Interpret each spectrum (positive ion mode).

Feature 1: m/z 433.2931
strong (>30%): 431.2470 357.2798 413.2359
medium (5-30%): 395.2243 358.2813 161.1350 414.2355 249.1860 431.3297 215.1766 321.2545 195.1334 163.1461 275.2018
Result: Composition C24H42NaO5+; not identified further. Another ion of the same compound would help confirm this. Much of the strong signal is not assigned to this ion. It comes off at 355 s.

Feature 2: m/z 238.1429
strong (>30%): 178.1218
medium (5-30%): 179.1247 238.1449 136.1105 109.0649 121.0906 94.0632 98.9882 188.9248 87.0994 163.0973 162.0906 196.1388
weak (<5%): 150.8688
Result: Likely formula C13H19NO3 ([M+H]+, ion C13H20NO3+). A better scan would help confirm this. Estimated probability 0.83. It comes off at 270 s.
Fragment ions: 238.1449 C13H20NO3+ (precursor); 178.1218 C11H16NO+ (loss of C2H4O2); 162.0906 C10H12NO+ (loss of C3H8O2); 109.0649 C7H9O+ (loss of C6H11NO2)

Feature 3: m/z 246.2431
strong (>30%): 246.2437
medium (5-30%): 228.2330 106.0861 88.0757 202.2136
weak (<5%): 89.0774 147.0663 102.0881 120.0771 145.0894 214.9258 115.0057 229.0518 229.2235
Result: Composition C14H32NO2+; not identified further. A better scan would help confirm this. Estimated probability 0.97. It comes off at 217 s.
Fragment ions: 246.2437 C14H32NO2+ (precursor); 228.2330 C14H30NO+ (loss of H2O); 106.0861 C4H12NO2+ (loss of C10H20); 88.0757 C4H10NO+ (loss of C10H22O)
Ranked candidates for C14H28O2 [M+NH4]+: Myristic acid, CCCCCCCCCCCCCC(=O)O, p=0.30; other, p=0.70

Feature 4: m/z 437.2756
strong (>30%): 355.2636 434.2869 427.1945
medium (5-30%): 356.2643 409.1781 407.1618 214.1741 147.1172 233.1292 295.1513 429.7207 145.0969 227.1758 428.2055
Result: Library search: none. No formula scored well. Small ions: 147.1172 C11H15+, 145.0969 C6H13N2O2+. It comes off at 295 s.

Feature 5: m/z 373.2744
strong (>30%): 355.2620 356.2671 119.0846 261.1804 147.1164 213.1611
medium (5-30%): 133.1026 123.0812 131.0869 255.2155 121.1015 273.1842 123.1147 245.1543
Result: Composition C24H37O3+; not identified further. It comes off at 336 s.

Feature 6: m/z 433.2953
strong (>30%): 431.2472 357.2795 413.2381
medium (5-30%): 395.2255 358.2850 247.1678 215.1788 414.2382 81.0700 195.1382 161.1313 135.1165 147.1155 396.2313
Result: Ion formula probably C24H42NaO5+. Another ion of the same compound would help confirm this. Much of the strong signal is not assigned to this ion. It comes off at 357 s.

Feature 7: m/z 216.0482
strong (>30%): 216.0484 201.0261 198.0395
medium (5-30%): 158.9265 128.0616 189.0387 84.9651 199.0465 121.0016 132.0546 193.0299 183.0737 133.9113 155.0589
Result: Composition C12H10NOS+; not identified further. A better scan would help confirm this. It comes off at 257 s.

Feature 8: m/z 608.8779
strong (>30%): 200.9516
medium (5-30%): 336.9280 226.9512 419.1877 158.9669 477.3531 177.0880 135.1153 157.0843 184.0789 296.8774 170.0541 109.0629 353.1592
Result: Likely inorganic or metal-containing ion. Estimated probability 0.80. It comes off at 385 s.

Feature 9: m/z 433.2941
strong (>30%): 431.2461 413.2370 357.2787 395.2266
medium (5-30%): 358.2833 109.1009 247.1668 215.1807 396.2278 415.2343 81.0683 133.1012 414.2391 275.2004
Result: Ion formula probably C26H41O5+. Much of the strong signal is not assigned to this ion. It comes off at 356 s.

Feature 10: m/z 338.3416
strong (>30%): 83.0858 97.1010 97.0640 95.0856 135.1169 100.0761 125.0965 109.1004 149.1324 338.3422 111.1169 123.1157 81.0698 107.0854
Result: Likely formula C22H43NO ([M+H]+, ion C22H44NO+). Likely class: Fatty Acyls. Estimated probability 0.96. It comes off at 387 s.
Fragment ions: 338.3422 C22H44NO+ (precursor); 149.1324 C11H17+ (loss of C11H27NO); 135.1169 C10H15+; 125.0965 C8H13O+; 111.1169 C8H15+; 109.1004 C8H13+; 107.0854 C8H11+; 100.0761 C5H10NO+; 97.1010 C7H13+; 97.0640 C6H9O+; 95.0856 C7H11+; 83.0858 C6H11+; 81.0698 C6H9+

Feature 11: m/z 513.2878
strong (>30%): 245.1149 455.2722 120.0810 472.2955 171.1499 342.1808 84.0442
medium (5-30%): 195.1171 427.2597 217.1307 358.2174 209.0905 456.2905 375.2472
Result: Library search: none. No formula scored well. Small ions: 171.1499 C9H19N2O+, 120.0810 C8H10N+, 84.0442 C4H6NO+. Often a marker: 120.0810 (phenylalanine immonium), 84.0442 (glutamate or glutamine fragment); isomers are possible. It comes off at 173 s.

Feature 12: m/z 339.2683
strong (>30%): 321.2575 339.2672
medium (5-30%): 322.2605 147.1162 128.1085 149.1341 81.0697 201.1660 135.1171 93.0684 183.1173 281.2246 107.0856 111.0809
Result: Ion formula probably C24H35O+. Estimated probability 0.61. It comes off at 353 s.
Fragment ions: 339.2672 C24H35O+ (precursor); 321.2575 C24H33+ (loss of H2O); 183.1173 C14H15+ (loss of C10H20O); 147.1162 C11H15+ (loss of C13H20O); 135.1171 C10H15+; 111.0809 C7H11O+; 107.0856 C8H11+; 81.0697 C6H9+
Ranked candidates for C24H34O [M+H]+: CC12CCC3C(CCC4CC(=C5C=CC=C5)CCC43C)C1CCC2O, p=0.10; CC(=O)C1CCC2C3CCC4CC(=C5C=C5)CCC4(C)C3CCC12C, p=0.08; C=C1CC2C(CCC3(C)C(C(C)=CC)CCC23)C2(C)CCC(=O)C=C12, p=0.04; other, p=0.78

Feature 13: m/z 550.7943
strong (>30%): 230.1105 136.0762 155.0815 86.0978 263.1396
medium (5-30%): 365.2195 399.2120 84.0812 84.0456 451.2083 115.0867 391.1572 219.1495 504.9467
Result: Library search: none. No formula scored well. Small ions: 136.0762 C8H10NO+, 115.0867 C5H11N2O+, 84.0812 C5H10N+. Often a marker: 136.0762 (tyrosine immonium), 84.0812 (lysine or pipecolate immonium); isomers are possible. It comes off at 175 s.

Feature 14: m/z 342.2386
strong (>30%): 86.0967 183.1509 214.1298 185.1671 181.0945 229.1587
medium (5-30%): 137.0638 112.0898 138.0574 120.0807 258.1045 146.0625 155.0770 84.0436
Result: Ion formula probably C17H32N3O4+. It comes off at 155 s.

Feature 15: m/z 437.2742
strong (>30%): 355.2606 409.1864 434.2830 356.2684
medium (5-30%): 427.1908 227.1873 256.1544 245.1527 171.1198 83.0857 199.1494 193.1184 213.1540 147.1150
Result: Ion formula probably C25H41O4S+. A better scan would help confirm this. Much of the strong signal is not assigned to this ion. It comes off at 292 s.

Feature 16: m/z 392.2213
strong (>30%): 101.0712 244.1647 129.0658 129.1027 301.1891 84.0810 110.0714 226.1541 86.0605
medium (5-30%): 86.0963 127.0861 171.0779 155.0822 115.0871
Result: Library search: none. Tentative formulas, best first: C17H34N3O5S+ 0.15. Small ions: 129.1027 C6H13N2O+, 129.0658 C5H9N2O2+, 115.0871 C5H11N2O+, 101.0712 C4H9N2O+, 86.0963 C5H12N+, 86.0605 C4H8NO+, 84.0810 C5H10N+. Often a marker: 86.0963 (leucine or isoleucine immonium), 84.0810 (lysine or pipecolate immonium); isomers are possible. It comes off at 137 s.

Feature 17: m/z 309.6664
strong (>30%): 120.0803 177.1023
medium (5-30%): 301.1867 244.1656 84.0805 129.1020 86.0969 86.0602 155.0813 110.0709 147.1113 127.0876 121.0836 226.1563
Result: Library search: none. No formula scored well. Small ions: 86.0969 C5H12N+, 86.0602 C4H8NO+, 84.0805 C5H10N+. Often a marker: 84.0805 (lysine or pipecolate immonium); isomers are possible. It comes off at 137 s.

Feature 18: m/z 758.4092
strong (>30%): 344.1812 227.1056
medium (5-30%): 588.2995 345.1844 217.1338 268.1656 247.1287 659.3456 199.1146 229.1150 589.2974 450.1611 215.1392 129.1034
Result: Likely formula C37H55N7O10 ([M+H]+, ion C37H56N7O10+). A better scan would help confirm this. Estimated probability 0.82. It comes off at 165 s.
Fragment ions: 659.3456 C35H45N7O6+•; 450.1611 C19H24N5O8+; 268.1656 C13H22N3O3+; 229.1150 C5H17N4O6+; 227.1056 C15H15O2+; 217.1338 C13H17N2O+; 215.1392 C10H19N2O3+
Ranked candidates for C37H55N7O10 [M+H]+: CC(NC(=O)C(N)C(C)C)C(=O)N1CCCC1C(=O)NC(Cc1ccccc1)C(=O)N1CCCC1C(=O)NC(CCC(=O)O)C(=O)NC(C(=O)O)C(C)C (in silico), p=0.18; other, p=0.82

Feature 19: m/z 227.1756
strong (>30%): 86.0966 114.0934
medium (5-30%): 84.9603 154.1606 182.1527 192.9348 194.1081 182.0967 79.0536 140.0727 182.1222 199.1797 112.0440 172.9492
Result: Composition C12H23N2O2+; not identified further. Much of the strong signal is not assigned to this ion. It comes off at 190 s.

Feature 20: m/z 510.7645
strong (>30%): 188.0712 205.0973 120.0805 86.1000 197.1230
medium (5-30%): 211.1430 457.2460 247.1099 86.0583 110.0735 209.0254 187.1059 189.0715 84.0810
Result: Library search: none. No formula scored well. Small ions: 120.0805 C8H10N+, 84.0810 C5H10N+. Often a marker: 120.0805 (phenylalanine immonium), 84.0810 (lysine or pipecolate immonium); isomers are possible. It comes off at 160 s.

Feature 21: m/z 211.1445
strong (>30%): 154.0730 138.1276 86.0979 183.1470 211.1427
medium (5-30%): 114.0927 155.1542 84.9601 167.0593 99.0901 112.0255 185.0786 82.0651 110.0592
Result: Tentatively Cyclo(proline-leucine), CC(C)CC1NC(=O)C2CCCN2C1=O or a related isomer (C11H18N2O2, [M+H]+). Estimated probability 0.56. It comes off at 156 s.
Fragment ions: 211.1427 C11H19N2O2+ (precursor); 155.1542 C9H19N2+ (loss of C2O2); 154.0730 C7H10N2O2+•; 138.1276 C9H16N+ (loss of C2H3NO2); 110.0592 C6H8NO+ (loss of C5H11NO); 82.0651 C5H8N+ (loss of C6H11NO2)
Ranked candidates for C11H18N2O2 [M+H]+: Cyclo(proline-leucine), CC(C)CC1NC(=O)C2CCCN2C1=O, p=0.56; other, p=0.44

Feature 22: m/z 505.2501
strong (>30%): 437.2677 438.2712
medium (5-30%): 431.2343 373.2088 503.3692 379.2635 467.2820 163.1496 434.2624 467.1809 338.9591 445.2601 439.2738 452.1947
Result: Ion formula probably C25H37N4O5S+. A better scan would help confirm this. Much of the strong signal is not assigned to this ion. It comes off at 360 s.

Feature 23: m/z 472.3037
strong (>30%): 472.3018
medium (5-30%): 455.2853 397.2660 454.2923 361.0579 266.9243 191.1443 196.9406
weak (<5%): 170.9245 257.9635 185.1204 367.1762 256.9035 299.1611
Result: Ion formula probably C26H43NNaO5+. It comes off at 303 s.

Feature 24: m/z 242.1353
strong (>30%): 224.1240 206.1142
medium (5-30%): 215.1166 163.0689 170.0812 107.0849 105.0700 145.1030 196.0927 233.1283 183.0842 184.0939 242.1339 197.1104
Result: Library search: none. No formula scored well. Losses from the precursor: H2O to 224.1240, 2 H2O to 206.1142, C2H6O to 196.0927. It comes off at 292 s.

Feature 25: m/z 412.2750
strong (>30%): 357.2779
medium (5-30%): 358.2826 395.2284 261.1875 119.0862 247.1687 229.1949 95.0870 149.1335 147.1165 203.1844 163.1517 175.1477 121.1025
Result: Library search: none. No formula scored well. Small ions: 147.1165 C11H15+, 119.0862 C9H11+. It comes off at 357 s.

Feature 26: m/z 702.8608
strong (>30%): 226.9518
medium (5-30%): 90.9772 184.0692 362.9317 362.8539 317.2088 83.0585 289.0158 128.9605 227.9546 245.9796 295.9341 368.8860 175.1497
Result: Reads as salt cluster ion (C7H14O21P2Na9+). A better scan would help confirm this. Estimated probability 0.76. It comes off at 384 s.

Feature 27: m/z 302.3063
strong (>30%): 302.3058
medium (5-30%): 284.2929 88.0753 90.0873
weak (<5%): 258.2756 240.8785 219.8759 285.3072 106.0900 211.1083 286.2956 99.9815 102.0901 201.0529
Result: Likely formula C18H39NO2 ([M+H]+, ion C18H40NO2+). It comes off at 303 s.

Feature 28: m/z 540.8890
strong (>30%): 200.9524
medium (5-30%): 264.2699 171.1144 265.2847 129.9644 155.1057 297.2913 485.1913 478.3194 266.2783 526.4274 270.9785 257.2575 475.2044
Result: Likely inorganic or metal-containing ion. A better scan would help confirm this. Estimated probability 0.69. It comes off at 385 s.

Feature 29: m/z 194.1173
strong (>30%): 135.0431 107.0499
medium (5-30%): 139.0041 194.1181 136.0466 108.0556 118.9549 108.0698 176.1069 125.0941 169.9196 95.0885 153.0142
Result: Composition C11H16NO2+; not identified further. A better scan would help confirm this. Estimated probability 0.98. It comes off at 279 s.
Fragment ions: 194.1181 C11H16NO2+ (precursor); 176.1069 C11H14NO+ (loss of H2O); 135.0431 C8H7O2+ (loss of C3H9N); 107.0499 C7H7O+ (loss of C4H9NO)

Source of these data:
Acquired on: maXis
Preparation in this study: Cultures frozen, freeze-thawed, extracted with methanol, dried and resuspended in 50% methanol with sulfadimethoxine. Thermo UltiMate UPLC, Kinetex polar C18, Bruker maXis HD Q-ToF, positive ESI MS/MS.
This injection: time: 72 h anaerobic incubation; strain: Propionibacterium acnes HL110PA1; extract: methanol; medium: fecal culture medium with bile salts; method: polar C18 reverse phase, positive ESI, maXis Q-ToF; run type: medium control
Dataset: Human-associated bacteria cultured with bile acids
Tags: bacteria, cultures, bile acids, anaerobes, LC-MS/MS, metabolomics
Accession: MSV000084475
